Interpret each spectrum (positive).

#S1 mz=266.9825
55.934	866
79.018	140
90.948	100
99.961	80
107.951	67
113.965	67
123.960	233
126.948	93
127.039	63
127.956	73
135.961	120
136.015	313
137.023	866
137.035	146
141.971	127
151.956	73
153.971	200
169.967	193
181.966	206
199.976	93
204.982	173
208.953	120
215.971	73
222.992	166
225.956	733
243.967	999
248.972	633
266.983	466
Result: Likely inorganic or metal-containing ion. Confidence 0.65.

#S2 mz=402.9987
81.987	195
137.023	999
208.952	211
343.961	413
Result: Likely inorganic or metal-containing ion. Confidence 0.65.

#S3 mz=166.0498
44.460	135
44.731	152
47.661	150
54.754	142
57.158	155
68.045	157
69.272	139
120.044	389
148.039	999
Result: Likely formula C8H7NO3 ([M+H]+, ion C8H8NO3+). Confidence 0.98.
Possible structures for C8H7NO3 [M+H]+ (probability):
- 2-Hydroxy-4H-benzo[1,4]oxazin-3-one, O=C1Nc2ccccc2OC1O 33%
- Noradrenochrome oxidised, O=C1C=C2C(=NCC2O)CC1=O 4%
- something else 63%
Peak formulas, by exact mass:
- 120.044 C7H6NO+ (CH2O2 lost)
- 148.039 C8H6NO2+ (H2O lost)

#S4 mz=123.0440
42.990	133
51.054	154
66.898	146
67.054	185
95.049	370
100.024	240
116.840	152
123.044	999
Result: Likely formula C7H6O2 ([M+H]+, ion C7H7O2+).

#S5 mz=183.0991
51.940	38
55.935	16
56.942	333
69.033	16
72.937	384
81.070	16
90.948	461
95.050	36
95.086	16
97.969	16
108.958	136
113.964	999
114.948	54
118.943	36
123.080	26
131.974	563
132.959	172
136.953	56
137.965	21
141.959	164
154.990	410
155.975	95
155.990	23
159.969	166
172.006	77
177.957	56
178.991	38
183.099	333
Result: Likely inorganic or metal-containing ion. Confidence 0.80.

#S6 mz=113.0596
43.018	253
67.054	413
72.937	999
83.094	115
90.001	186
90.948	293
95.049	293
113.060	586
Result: Ion formula probably C6H9O2+.

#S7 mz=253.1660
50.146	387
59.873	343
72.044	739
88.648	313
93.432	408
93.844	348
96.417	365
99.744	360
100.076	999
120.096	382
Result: Likely formula C12H20N4O2 ([M+H]+, ion C12H21N4O2+). Much of the strong signal is not assigned to this ion.

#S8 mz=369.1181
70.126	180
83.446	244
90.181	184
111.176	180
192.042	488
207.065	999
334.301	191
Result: The ion is C17H21O9+. Confidence 0.91.
Peak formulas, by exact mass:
- 192.042 C10H8O4+•
- 207.065 C11H11O4+
